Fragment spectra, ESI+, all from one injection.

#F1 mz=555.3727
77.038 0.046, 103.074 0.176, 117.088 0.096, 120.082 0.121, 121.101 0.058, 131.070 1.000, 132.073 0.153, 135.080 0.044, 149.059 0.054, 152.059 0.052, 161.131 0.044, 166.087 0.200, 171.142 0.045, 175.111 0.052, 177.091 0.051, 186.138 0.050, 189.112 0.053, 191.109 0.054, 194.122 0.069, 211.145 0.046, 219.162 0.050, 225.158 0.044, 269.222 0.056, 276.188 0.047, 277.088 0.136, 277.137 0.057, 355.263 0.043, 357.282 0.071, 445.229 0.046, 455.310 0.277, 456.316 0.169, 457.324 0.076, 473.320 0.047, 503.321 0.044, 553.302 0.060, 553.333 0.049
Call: Small ions: 121.101 C9H13+, 120.082 C8H10N+. It comes off at 5.3 min.

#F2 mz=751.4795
119.095 0.006, 131.071 0.008 C6H11O3+, 137.061 0.007, 161.133 0.006 C12H17+, 196.063 0.006, 269.144 0.006, 278.164 0.006, 311.152 0.009, 317.208 0.012, 335.225 0.006, 339.250 0.010, 356.192 0.006, 357.201 0.007, 359.172 0.028, 359.221 0.011, 359.667 0.007, 360.163 0.011, 360.659 0.008, 361.238 0.008 C22H33O4+, 363.240 0.009, 369.663 0.006, 393.261 0.007, 415.280 0.006, 437.190 0.008, 439.194 0.006, 465.309 0.008, 541.574 0.006, 554.834 0.006, 559.325 0.006, 679.458 0.143, 680.462 0.050, 681.467 0.014, 748.474 0.006, 749.453 0.007, 749.761 0.006, 751.479 1.000 C36H72NaO14+ precursor
Call: Best ion formula, uncertain: C36H72NaO14+. This ion alone may not settle the call. It comes off at 6.2 min.

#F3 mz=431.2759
113.059 0.099 C6H9O2+, 121.064 0.075 C8H9O+, 121.098 0.075, 123.042 0.076 C5H8NaO2+, 125.096 0.134 C8H13O+, 129.066 0.079, 135.116 0.080 C10H15+, 145.101 0.160 C11H13+, 147.115 0.260, 149.132 0.079 C11H17+, 151.108 0.084 C8H16NaO+, 154.124 0.084, 157.100 0.097 C12H13+, 159.114 0.092, 161.132 0.085 C12H17+, 171.115 0.079, 173.129 0.072, 175.109 0.070 C10H16NaO+, 175.146 0.092, 185.131 0.109, 201.167 0.132, 213.162 0.130, 214.167 0.075, 229.128 0.079, 229.166 0.111, 271.207 0.126 C19H27O+, 283.237 0.072, 331.227 0.099 C21H31O3+, 337.252 0.093 C24H33O+ (loss of H7NaO4), 355.267 0.102, 373.282 0.082, 411.357 0.082, 413.273 0.075, 413.302 0.085, 429.261 0.214, 431.275 1.000 C24H40NaO5+ precursor
Call: [M+Na]+ of C24H40O5; a weak lead is cholic acid, CC(CCC(=O)O)C1CCC2C3C(O)CC4CC(O)CCC4(C)C3CC(O)C12C or something close to it. It comes off at 5.0 min.
Possible structures for C24H40O5 [M+Na]+ (probability): 3alpha,11beta,12beta-Trihydroxy-5beta-cholan-24-oic Acid, CC(CCC(=O)O)C1CCC2C3CCC4CC(O)CCC4(C)C3C(O)C(O)C12C, p=0.07; beta-Phocaecholate, CC(CC(O)C(=O)O)C1CCC2C3C(O)CC4CC(O)CCC4(C)C3CCC12C, p=0.06; avicholic acid, CC(CCC(=O)O)C1C(O)CC2C3C(O)CC4CC(O)CCC4(C)C3CCC21C, p=0.05; cholic acid, CC(CCC(=O)O)C1CCC2C3C(O)CC4CC(O)CCC4(C)C3CC(O)C12C, p=0.05; Haemulcholate, CC(C(O)CC(=O)O)C1CCC2C3C(O)CC4CC(O)CCC4(C)C3CCC12C, p=0.05; none of these, p=0.72

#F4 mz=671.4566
95.052 0.042, 103.075 0.198 C5H11O2+, 115.084 0.061, 117.059 0.045, 117.090 0.085 C6H13O2+, 129.077 0.052, 131.070 1.000 C6H11O3+, 132.071 0.072, 133.102 0.068 C10H13+, 135.044 0.047 C8H7O2+, 163.114 0.040, 195.146 0.076, 213.161 0.063, 215.135 0.040, 238.088 0.044, 251.186 0.042 C12H27O5+, 291.197 0.056 C18H27O3+, 313.215 0.041 C21H29O2+, 335.220 0.217 C20H31O4+, 337.228 0.083, 351.188 0.045, 355.255 0.062, 357.275 0.051 C24H37O2+, 359.169 0.040 C17H27O8+, 359.217 0.045, 360.249 0.091, 361.183 0.051 C17H29O8+, 361.251 0.041, 362.266 0.070, 363.268 0.056 C26H35O+, 369.305 0.045, 423.157 0.047, 668.480 0.070, 669.356 0.041, 669.387 0.049, 669.479 0.095
Call: Best ion formula, uncertain: C33H67O13+. A better scan would help confirm this. It comes off at 6.0 min.
Possible structures for C33H66O13 [M+H]+ (probability): CC(O)COC(C)COC(C)COC(C)COC(C)COC(C)COC(C)COC(C)COC(C)COC(C)COCCC(=O)O, p=0.29; none of these, p=0.71

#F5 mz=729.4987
103.074 0.069 C5H11O2+, 117.092 0.079 C6H13O2+, 131.070 0.654 C6H11O3+, 132.073 0.083, 157.123 0.045 C9H17O2+, 247.154 0.045 C12H23O5+, 319.226 0.054 C20H31O3+, 321.195 0.048, 333.199 0.051, 335.218 0.735, 336.221 0.302, 337.235 0.395 C20H33O4+, 338.176 0.040, 338.239 0.091, 339.186 0.052, 339.250 1.000 C20H35O4+, 340.253 0.195, 355.259 0.042 C24H35O2+, 358.248 0.045, 413.267 0.179, 414.265 0.047, 436.257 0.040, 449.253 0.051, 727.460 0.040
Call: Best ion formula, uncertain: C36H73O14+. It comes off at 6.2 min.
Possible structures for C36H72O14 [M+H]+ (probability): CC(O)COC(C)COC(C)COC(C)COC(C)COC(C)COC(C)COC(C)COC(C)COC(C)COC(C)COCCC(=O)O, p=0.17; CC(O)COC(C)COC(C)COC(C)COC(C)COC(C)COC(C)COC(C)COC(C)COC(C)COC(C)COC(C)C(=O)O (in silico), p=0.11; none of these, p=0.72

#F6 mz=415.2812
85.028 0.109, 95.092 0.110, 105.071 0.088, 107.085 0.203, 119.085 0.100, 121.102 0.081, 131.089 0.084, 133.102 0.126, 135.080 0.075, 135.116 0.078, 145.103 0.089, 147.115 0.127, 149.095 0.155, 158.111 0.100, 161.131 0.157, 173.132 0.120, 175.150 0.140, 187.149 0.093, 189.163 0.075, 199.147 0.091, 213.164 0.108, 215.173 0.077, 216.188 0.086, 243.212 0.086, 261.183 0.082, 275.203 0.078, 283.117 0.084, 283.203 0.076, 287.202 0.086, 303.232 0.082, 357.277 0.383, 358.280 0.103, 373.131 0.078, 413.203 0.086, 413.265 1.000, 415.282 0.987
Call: Composition C24H40NaO4+; not identified further. It comes off at 6.2 min.

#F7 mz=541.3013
116.070 0.200 C5H10NO2+, 120.080 0.176 C8H10N+, 122.061 0.048 C7H8NO+, 131.070 0.045 C6H11O3+, 138.091 0.683 C8H12NO+, 139.095 0.083, 140.106 0.138 C8H14NO+, 207.149 0.175 C12H19N2O+, 235.144 0.153 C13H19N2O2+, 251.175 1.000 C14H23N2O2+, 252.179 0.160, 263.139 0.200 C14H19N2O3+, 279.171 0.431 C15H23N2O3+, 280.172 0.094, 382.213 0.052, 398.242 0.049 C23H32N3O3+, 426.237 0.203 C24H32N3O4+, 427.238 0.045, 541.301 0.161 C29H41N4O6+ precursor
Call: Likely formula C29H40N4O6 ([M+H]+, ion C29H41N4O6+). It comes off at 5.0 min.

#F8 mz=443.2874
95.085 0.023 C7H11+, 107.087 0.019, 119.087 0.022, 135.084 0.017, 135.116 0.017 C10H15+, 137.061 0.017, 145.102 0.023 C11H13+, 147.117 0.015 C11H15+, 149.099 0.026, 149.130 0.017, 150.097 0.015, 151.071 0.017, 153.100 0.091 C6H14N2NaO+, 154.098 0.015, 159.119 0.021, 161.131 0.020, 163.082 0.028, 173.134 0.023, 181.092 0.014, 185.131 0.019, 187.107 0.016 C8H15N2O3+, 199.145 0.016, 211.149 0.028 C16H19+, 213.161 0.020, 235.106 0.069, 236.107 0.015, 237.197 0.016 C14H25N2O+, 255.177 0.018, 269.187 0.015, 283.171 0.016, 409.313 0.014, 413.226 0.015, 425.272 0.062, 425.337 0.022, 427.287 0.020, 443.287 1.000 C24H40N2NaO4+ precursor
Call: Best ion formula, uncertain: C24H40N2NaO4+. A better scan would help confirm this. It comes off at 5.7 min.

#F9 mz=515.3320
105.070 0.067 C8H9+, 110.060 0.049 C6H8NO+, 112.109 0.065, 120.082 0.062, 147.105 0.069, 150.100 0.053, 159.113 0.061 C7H15N2O2+, 173.129 0.059 C8H17N2O2+, 175.111 0.085 C12H15O+, 175.149 0.050, 211.141 0.055, 228.050 0.090 C9H10NO6+, 231.145 0.055, 256.209 0.058, 259.178 0.082 C16H23N2O+, 271.202 0.050 C14H27N2O3+, 272.200 0.065 C18H26NO+, 285.137 0.048, 311.196 0.049 C16H27N2O4+, 324.210 0.053, 329.208 0.048 C16H29N2O5+, 335.187 0.063, 341.140 0.047, 355.191 0.055, 370.242 0.055 C16H36NO8+, 384.151 0.050, 413.307 0.048, 429.242 0.075, 445.270 0.094 C25H37N2O5+ (loss of CH10O3), 447.291 0.211 C23H43O8+ (loss of C3H4N2), 495.305 0.098, 497.324 0.161 C26H45N2O7+ (loss of H2O), 498.275 0.047, 498.323 0.126, 513.320 0.089, 515.332 1.000 C26H47N2O8+ precursor
Call: Likely Serratamolide-A, CCCCCCCC1CC(=O)NC(CO)C(=O)OC(CCCCCCC)CC(=O)NC(CO)C(=O)O1 or a close isomer (C26H46N2O8, [M+H]+). A better scan would help confirm this. It comes off at 5.2 min.
Possible structures for C26H46N2O8 [M+H]+ (probability): Serratamolide-A, CCCCCCCC1CC(=O)NC(CO)C(=O)OC(CCCCCCC)CC(=O)NC(CO)C(=O)O1, p=0.33; none of these, p=0.67

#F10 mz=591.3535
86.099 0.055, 102.075 0.041, 120.077 0.052 C3H10N3O2+, 130.063 0.063, 181.165 0.046, 188.143 0.418 C13H18N+, 189.147 0.091, 207.141 0.045, 220.113 0.040 C16H14N+, 222.128 1.000 C16H16N+, 223.129 0.103, 229.154 0.123 C11H21N2O3+, 230.158 0.072, 232.068 0.040, 235.071 0.047 C11H11N2O4+, 250.125 0.112, 335.211 0.972 C22H27N2O+, 336.214 0.414, 337.223 0.051 C17H29N4O3+, 357.273 0.065 C19H37N2O4+, 363.205 0.388 C23H27N2O2+, 364.206 0.139, 395.297 0.042, 416.305 0.041 C28H38N3+, 476.288 0.072 C29H38N3O3+, 477.302 0.058, 588.372 0.044, 589.355 0.049, 591.353 0.059 C34H47N4O5+ precursor
Call: Best ion formula, uncertain: C34H47N4O5+. It comes off at 6.3 min.

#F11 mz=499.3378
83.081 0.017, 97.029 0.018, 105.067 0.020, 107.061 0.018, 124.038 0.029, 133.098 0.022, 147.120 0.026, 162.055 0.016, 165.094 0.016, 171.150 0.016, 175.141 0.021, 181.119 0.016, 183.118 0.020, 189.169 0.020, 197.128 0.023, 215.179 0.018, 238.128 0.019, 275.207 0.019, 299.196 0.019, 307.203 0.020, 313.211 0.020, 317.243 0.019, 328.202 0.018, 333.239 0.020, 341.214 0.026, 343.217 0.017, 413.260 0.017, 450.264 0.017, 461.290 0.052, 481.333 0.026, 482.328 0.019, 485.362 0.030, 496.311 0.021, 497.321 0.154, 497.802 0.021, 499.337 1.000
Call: Small ions: 171.150 C9H19N2O+, 97.029 C5H5O2+. It comes off at 6.3 min.

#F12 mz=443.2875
106.066 0.057, 107.083 0.061, 121.100 0.063 C9H13+, 123.043 0.062, 123.114 0.061, 133.102 0.071 C10H13+, 135.114 0.070, 144.101 0.064 C7H14NO2+, 145.098 0.051, 147.117 0.081 C11H15+, 149.096 0.074 C10H13O+, 153.099 0.047 C6H14N2NaO+, 157.105 0.051, 159.114 0.061, 160.122 0.052, 161.132 0.068 C12H17+, 163.149 0.066 C12H19+, 166.034 0.059, 171.114 0.050, 174.135 0.066, 175.108 0.087, 175.146 0.056, 187.148 0.079 C14H19+, 189.130 0.065, 197.136 0.064, 199.145 0.059, 209.133 0.058 C16H17+, 213.165 0.069 C16H21+, 235.106 0.051, 253.197 0.052, 269.187 0.061, 353.198 0.062, 369.279 0.048, 399.310 0.055, 425.266 0.053, 443.288 1.000 C24H40N2NaO4+ precursor
Call: Best ion formula, uncertain: C24H40N2NaO4+. A better scan would help confirm this. It comes off at 5.6 min.

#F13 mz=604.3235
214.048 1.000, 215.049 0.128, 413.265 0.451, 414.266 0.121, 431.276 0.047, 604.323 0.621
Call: Best ion formula, uncertain: C34H47NNaO7+. It comes off at 6.2 min.
Possible structures for C34H47NO7 [M+Na]+ (probability): CC(CCC(=O)O)C1CCC2C3C(O)CC4CC(OC(=O)CC5C(=O)Nc6ccccc65)CCC4(C)C3CC(O)C12C (in silico), p=0.23; none of these, p=0.77

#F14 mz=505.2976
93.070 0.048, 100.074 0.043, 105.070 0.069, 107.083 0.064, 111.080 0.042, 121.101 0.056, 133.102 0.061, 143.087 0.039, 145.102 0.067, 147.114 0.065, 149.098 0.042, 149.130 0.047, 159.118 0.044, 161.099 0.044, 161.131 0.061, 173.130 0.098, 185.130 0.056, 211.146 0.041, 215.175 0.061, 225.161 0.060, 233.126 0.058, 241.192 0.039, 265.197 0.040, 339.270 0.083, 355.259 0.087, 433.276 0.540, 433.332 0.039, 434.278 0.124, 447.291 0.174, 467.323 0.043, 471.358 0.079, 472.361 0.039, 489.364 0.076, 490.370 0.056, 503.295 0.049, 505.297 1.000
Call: Small ions: 145.102 C11H13+, 133.102 C10H13+, 121.101 C9H13+, 105.070 C8H9+, 93.070 C7H9+. It comes off at 4.8 min.

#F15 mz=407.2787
105.069 0.365 C8H9+, 107.084 0.404 C8H11+, 109.101 0.371 C8H13+, 119.084 0.503 C9H11+, 133.101 0.340 C10H13+, 137.096 0.441 C9H13O+, 143.086 0.377 C11H11+, 145.102 0.295 C11H13+, 147.116 0.330 C11H15+, 155.084 0.233, 157.103 0.559, 159.116 0.620 C12H15+, 161.134 0.233, 173.097 0.309, 173.131 0.314 C13H17+, 177.126 0.373 C12H17O+, 179.035 0.330 C9H7O4+, 183.118 0.225, 185.132 0.291 C14H17+, 187.111 0.243 C13H15O+, 193.124 0.421, 195.135 0.256, 197.135 0.355, 199.149 0.281 C15H19+, 209.132 0.281 C16H17+, 213.132 0.227, 213.168 0.377, 225.163 0.256, 245.155 0.227 C16H21O2+, 253.193 0.241, 255.179 0.260, 325.257 0.233, 335.237 0.526 C24H31O+ (loss of H8O4), 343.263 0.379 C23H35O2+ (loss of CH2O2 + H2O), 353.246 1.000 C24H33O2+ (loss of 3 H2O), 371.262 0.276
Call: Likely CC(CCC(=O)O)C1CCC2C3C(=O)C(O)C4CC(O)CCC4(C)C3CCC12C or a close isomer (C24H38O5, [M+H]+). It comes off at 5.3 min.
Possible structures for C24H38O5 [M+H]+ (probability): CC(CCC(=O)O)C1CCC2C3C(=O)C(O)C4CC(O)CCC4(C)C3CCC12C, p=0.17; none of these, p=0.83

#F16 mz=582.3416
109.100 0.042 C8H13+, 119.088 0.051, 128.049 0.043 C9H6N+, 133.103 0.055, 146.060 1.000 C9H8NO+, 147.063 0.144, 147.117 0.045 C11H15+, 174.055 0.480 C10H8NO2+, 175.060 0.066, 187.147 0.045 C14H19+, 192.066 0.478 C10H10NO3+, 193.067 0.052, 353.246 0.048 C24H33O2+, 355.261 0.101 C24H35O2+, 371.256 0.052 C24H35O3+, 411.248 0.062, 412.255 0.041
Call: Likely formula C34H47NO7 ([M+H]+, ion C34H48NO7+). A better scan would help confirm this. It comes off at 5.8 min.
Possible structures for C34H47NO7 [M+H]+ (probability): CC(CCC(=O)O)C1CCC2C3C(O)CC4CC(OC(=O)CC5C(=O)Nc6ccccc65)CCC4(C)C3CC(O)C12C (in silico), p=0.15; none of these, p=0.85

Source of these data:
Source: Mus musculus
Instrument: maXis
Study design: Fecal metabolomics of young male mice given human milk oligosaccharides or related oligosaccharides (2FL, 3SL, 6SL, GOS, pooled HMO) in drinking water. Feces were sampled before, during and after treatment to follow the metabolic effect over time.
This injection: material: feces; treatment: drinking water only (control); treatment stage: Post-treatment; method: C18 reverse phase, positive ESI LC-MS/MS; time: day after treatment: d17
Tags: Metabolomics
Repository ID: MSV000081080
